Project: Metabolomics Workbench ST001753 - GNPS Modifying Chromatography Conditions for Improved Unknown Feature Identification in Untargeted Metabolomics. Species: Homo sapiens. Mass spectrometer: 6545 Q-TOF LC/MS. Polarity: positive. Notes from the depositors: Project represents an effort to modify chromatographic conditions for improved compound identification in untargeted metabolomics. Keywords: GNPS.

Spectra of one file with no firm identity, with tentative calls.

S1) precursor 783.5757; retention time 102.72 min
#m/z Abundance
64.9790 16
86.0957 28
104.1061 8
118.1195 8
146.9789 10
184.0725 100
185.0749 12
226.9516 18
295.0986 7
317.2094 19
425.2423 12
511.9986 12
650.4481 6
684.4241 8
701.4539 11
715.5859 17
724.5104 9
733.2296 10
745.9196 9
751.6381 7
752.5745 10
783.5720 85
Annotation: Fragments with one fitting formula: 104.1061 C5H14NO+, 86.0957 C5H12N+.

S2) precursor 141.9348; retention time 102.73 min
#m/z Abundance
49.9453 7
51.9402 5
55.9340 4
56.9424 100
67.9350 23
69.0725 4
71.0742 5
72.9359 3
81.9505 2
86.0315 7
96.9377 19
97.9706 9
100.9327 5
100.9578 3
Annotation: Likely inorganic or metal-containing ion. Estimated probability 0.80.

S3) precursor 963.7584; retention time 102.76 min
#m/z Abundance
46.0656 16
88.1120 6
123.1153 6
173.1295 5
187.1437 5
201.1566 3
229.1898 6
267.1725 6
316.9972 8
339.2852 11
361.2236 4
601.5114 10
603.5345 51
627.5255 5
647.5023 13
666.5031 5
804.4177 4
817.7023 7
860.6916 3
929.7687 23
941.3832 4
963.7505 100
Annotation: Mass differences fit H2S to 929.7687, C6H10O4 to 817.7023. Fragments with one fitting formula: 88.1120 C5H14N+, 46.0656 C2H8N+.
